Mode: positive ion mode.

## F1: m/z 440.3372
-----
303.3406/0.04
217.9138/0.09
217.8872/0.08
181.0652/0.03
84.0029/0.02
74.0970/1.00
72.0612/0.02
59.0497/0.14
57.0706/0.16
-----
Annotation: Tentative composition C25H46NO5+. (p = 0.74). RT = 9.6 min.
Annotated peaks: m/z 74.0970 C4H12N+ | m/z 59.0497 C3H7O+ | m/z 57.0706 C4H9+
Candidates, with the chance of each: 7% octadecyl 3,4,5-trihydroxybenzoate, CCCCCCCCCCCCCCCCCCOC(=O)c1cc(O)c(O)c(O)c1 as [M+NH4]+ | 5% Panclicin C, CCCCCCCC(CC1OC(=O)C1CCCCCCCC(C)C)OC(=O)CNC=O as [M+H]+ | 88% none of these

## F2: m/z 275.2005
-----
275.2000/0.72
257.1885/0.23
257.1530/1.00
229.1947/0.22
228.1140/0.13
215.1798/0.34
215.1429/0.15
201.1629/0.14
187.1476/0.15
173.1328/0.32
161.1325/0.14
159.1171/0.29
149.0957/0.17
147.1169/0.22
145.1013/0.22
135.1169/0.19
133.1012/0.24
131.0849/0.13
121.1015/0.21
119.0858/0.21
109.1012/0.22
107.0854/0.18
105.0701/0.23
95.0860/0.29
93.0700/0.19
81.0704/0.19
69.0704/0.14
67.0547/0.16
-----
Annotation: The ion is C18H27O2+. (p = 1.00). RT = 9.6 min.
Annotated peaks: m/z 275.2000 precursor | m/z 215.1798 C16H23+ (loss of C2H4O2) | m/z 215.1429 C15H19O+ (loss of C3H8O) | m/z 173.1328 C13H17+ | m/z 161.1325 C12H17+ | m/z 159.1171 C12H15+ | m/z 149.0957 C10H13O+ | m/z 147.1169 C11H15+ | m/z 145.1013 C11H13+ | m/z 135.1169 C10H15+ | m/z 133.1012 C10H13+ | m/z 131.0849 C10H11+ | m/z 121.1015 C9H13+ | m/z 119.0858 C9H11+ | m/z 109.1012 C8H13+ | m/z 107.0854 C8H11+ | m/z 105.0701 C8H9+ | m/z 95.0860 C7H11+ | m/z 93.0700 C7H9+ | m/z 81.0704 C6H9+ | m/z 69.0704 C5H9+ | m/z 67.0547 C5H7+

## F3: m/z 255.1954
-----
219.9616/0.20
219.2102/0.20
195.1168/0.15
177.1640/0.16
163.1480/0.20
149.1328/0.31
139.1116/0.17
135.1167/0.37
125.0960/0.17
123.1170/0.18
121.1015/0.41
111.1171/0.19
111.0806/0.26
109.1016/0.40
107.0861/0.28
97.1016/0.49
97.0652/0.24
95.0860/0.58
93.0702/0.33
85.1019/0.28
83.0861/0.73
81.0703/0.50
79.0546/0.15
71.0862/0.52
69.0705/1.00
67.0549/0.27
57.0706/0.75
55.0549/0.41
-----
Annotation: [M+H-H2O]+ of C15H28O4; a weak lead is 14-methoxy-14-oxotetradecanoic acid, COC(=O)CCCCCCCCCCCCC(=O)O or something close to it. (p = 0.51). RT = 9.8 min.
Annotated peaks: m/z 177.1640 C13H21+ (loss of C2H6O3) | m/z 163.1480 C12H19+ (loss of C3H8O3) | m/z 149.1328 C11H17+ | m/z 139.1116 C9H15O+ | m/z 135.1167 C10H15+ | m/z 125.0960 C8H13O+ | m/z 123.1170 C9H15+ | m/z 121.1015 C9H13+ | m/z 111.1171 C8H15+ | m/z 111.0806 C7H11O+ | m/z 109.1016 C8H13+ | m/z 107.0861 C8H11+ | m/z 97.1016 C7H13+ | m/z 97.0652 C6H9O+ | m/z 95.0860 C7H11+ | m/z 93.0702 C7H9+ | m/z 85.1019 C6H13+ | m/z 83.0861 C6H11+ | m/z 81.0703 C6H9+ | m/z 79.0546 C6H7+ | m/z 71.0862 C5H11+ | m/z 69.0705 C5H9+ | m/z 67.0549 C5H7+ | m/z 57.0706 C4H9+ | m/z 55.0549 C4H7+
Candidates for C15H28O4 [M+H-H2O]+, with the chance of each: 20% 14-methoxy-14-oxotetradecanoic acid, COC(=O)CCCCCCCCCCCCC(=O)O | 80% none of these

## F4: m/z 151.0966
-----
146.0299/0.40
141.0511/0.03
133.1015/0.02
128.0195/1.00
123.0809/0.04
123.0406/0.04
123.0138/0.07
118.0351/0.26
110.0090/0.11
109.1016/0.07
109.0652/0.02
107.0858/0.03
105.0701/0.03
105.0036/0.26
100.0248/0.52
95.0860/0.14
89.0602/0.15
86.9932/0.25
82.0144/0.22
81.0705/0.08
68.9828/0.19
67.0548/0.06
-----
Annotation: The ion is C6H15O4+. Some main peaks are unassigned, so the spectrum may be mixed. RT = 9.9 min

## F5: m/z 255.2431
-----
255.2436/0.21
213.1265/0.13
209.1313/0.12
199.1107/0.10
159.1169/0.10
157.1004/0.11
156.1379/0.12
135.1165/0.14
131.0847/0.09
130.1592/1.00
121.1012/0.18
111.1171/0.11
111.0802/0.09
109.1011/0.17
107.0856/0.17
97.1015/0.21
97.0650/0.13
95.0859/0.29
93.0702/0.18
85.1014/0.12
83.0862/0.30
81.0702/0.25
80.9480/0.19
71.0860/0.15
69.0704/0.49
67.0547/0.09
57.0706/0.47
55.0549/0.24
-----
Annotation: C15H31N2O+; most likely C15H30N2O as [M+H]+. No structure assigned. (p = 0.76). RT = 10.0 min.
Annotated peaks: m/z 255.2436 precursor | m/z 156.1379 C9H18NO+ (loss of C6H13N) | m/z 135.1165 C10H15+ | m/z 130.1592 C8H20N+ | m/z 121.1012 C9H13+ | m/z 111.1171 C8H15+ | m/z 111.0802 C7H11O+ | m/z 109.1011 C8H13+ | m/z 107.0856 C8H11+ | m/z 97.1015 C7H13+ | m/z 97.0650 C6H9O+ | m/z 95.0859 C7H11+ | m/z 93.0702 C7H9+ | m/z 85.1014 C6H13+ | m/z 83.0862 C6H11+ | m/z 81.0702 C6H9+ | m/z 71.0860 C5H11+ | m/z 69.0704 C5H9+ | m/z 67.0547 C5H7+ | m/z 57.0706 C4H9+ | m/z 55.0549 C4H7+

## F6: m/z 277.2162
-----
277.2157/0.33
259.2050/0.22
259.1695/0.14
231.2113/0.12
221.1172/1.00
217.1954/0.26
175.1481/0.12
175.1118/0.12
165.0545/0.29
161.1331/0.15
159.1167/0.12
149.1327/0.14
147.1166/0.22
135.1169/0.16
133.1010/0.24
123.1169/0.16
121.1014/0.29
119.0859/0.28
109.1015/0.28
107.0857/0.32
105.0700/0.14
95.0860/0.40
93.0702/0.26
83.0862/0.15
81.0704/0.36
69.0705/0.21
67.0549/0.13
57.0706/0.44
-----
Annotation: The ion is C18H29O2+. (p = 1.00). RT = 10.0 min.
Annotated peaks: m/z 277.2157 precursor | m/z 231.2113 C17H27+ (loss of CH2O2) | m/z 217.1954 C16H25+ (loss of C2H4O2) | m/z 175.1481 C13H19+ | m/z 175.1118 C12H15O+ | m/z 161.1331 C12H17+ | m/z 159.1167 C12H15+ | m/z 149.1327 C11H17+ | m/z 147.1166 C11H15+ | m/z 135.1169 C10H15+ | m/z 133.1010 C10H13+ | m/z 123.1169 C9H15+ | m/z 121.1014 C9H13+ | m/z 119.0859 C9H11+ | m/z 109.1015 C8H13+ | m/z 107.0857 C8H11+ | m/z 105.0700 C8H9+ | m/z 95.0860 C7H11+ | m/z 93.0702 C7H9+ | m/z 83.0862 C6H11+ | m/z 81.0704 C6H9+ | m/z 69.0705 C5H9+ | m/z 67.0549 C5H7+ | m/z 57.0706 C4H9+

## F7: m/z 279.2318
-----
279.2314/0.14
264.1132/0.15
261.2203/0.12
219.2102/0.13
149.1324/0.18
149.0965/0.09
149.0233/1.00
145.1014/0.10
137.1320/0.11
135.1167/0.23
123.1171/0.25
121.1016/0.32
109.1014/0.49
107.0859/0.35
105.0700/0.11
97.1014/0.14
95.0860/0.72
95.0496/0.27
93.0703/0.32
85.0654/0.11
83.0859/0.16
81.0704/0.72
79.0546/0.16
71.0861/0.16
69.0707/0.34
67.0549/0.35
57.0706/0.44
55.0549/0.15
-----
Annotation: The ion is C18H31O2+. (p = 1.00). RT = 10.3 min.
Annotated peaks: m/z 279.2314 precursor | m/z 149.1324 C11H17+ | m/z 149.0965 C10H13O+ | m/z 145.1014 C11H13+ | m/z 137.1320 C10H17+ | m/z 135.1167 C10H15+ | m/z 123.1171 C9H15+ | m/z 121.1016 C9H13+ | m/z 109.1014 C8H13+ | m/z 107.0859 C8H11+ | m/z 105.0700 C8H9+ | m/z 97.1014 C7H13+ | m/z 95.0860 C7H11+ | m/z 95.0496 C6H7O+ | m/z 93.0703 C7H9+ | m/z 85.0654 C5H9O+ | m/z 83.0859 C6H11+ | m/z 81.0704 C6H9+ | m/z 79.0546 C6H7+ | m/z 71.0861 C5H11+ | m/z 69.0707 C5H9+ | m/z 67.0549 C5H7+ | m/z 57.0706 C4H9+ | m/z 55.0549 C4H7+

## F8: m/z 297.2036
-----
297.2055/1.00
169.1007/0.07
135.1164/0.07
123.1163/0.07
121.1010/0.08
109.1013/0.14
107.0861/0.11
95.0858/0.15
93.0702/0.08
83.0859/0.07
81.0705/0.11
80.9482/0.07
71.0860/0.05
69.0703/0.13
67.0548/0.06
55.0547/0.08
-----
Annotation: C15H30NaO4+; most likely C15H30O4 as [M+Na]+. No structure assigned. Another ion of the same compound would help confirm this. (p = 0.87). RT = 10.5 min.
Annotated peaks: m/z 297.2055 precursor | m/z 135.1164 C10H15+ | m/z 123.1163 C9H15+ | m/z 121.1010 C9H13+ | m/z 109.1013 C8H13+ | m/z 107.0861 C8H11+ | m/z 95.0858 C7H11+ | m/z 93.0702 C7H9+ | m/z 83.0859 C6H11+ | m/z 81.0705 C6H9+ | m/z 71.0860 C5H11+ | m/z 69.0703 C5H9+ | m/z 67.0548 C5H7+ | m/z 55.0547 C4H7+

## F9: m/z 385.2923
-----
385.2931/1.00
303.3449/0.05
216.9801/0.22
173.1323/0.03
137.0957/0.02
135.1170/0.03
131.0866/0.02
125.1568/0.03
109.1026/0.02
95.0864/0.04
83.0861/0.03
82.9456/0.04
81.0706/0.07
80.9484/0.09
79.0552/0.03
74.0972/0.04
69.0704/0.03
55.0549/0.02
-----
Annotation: The ion is C20H42NaO5+. Another ion of the same compound would help confirm this. RT = 10.6 min

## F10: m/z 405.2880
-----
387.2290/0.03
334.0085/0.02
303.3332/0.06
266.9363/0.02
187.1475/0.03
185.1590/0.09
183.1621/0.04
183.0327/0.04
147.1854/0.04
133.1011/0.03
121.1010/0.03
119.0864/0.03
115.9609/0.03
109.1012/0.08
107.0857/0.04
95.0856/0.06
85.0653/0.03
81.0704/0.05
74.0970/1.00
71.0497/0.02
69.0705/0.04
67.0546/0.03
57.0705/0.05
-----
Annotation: Fragments with one fitting formula: 109.1012 C8H13+, 95.0856 C7H11+, 74.0970 C4H12N+, 57.0705 C4H9+. RT = 10.6 min

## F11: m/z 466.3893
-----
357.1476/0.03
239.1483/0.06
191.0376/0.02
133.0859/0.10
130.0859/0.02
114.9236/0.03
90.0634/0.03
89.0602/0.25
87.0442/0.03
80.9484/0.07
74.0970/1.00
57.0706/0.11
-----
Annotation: Tentative composition C28H52NO4+. (p = 0.73). RT = 10.7 min.
Annotated peaks: m/z 74.0970 C4H12N+ | m/z 57.0706 C4H9+

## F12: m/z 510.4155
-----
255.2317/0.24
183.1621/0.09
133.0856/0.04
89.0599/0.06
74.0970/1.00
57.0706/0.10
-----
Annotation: Tentative composition C30H56NO5+. (p = 0.80). RT = 10.7 min.
Annotated peaks: m/z 255.2317 C16H31O2+ | m/z 57.0706 C4H9+

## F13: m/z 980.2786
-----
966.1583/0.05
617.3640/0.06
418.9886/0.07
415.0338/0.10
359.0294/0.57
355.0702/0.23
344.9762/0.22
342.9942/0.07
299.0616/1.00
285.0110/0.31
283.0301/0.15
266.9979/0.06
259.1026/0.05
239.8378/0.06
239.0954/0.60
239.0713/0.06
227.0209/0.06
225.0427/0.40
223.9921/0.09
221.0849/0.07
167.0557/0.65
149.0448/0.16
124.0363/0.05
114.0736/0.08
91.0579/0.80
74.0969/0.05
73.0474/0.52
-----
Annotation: Reads as siloxane background ion. (p = 0.95). RT = 12.2 min

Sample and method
Source given for the study: environmental samples
MS platform: Q Exactive
Study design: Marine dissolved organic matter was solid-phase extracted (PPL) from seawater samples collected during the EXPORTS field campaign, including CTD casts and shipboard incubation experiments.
Sample metadata: material: seawater dissolved organic matter (PPL extract); setting: CTD cast seawater; method: LC-MS/MS positive mode, Q Exactive
Project: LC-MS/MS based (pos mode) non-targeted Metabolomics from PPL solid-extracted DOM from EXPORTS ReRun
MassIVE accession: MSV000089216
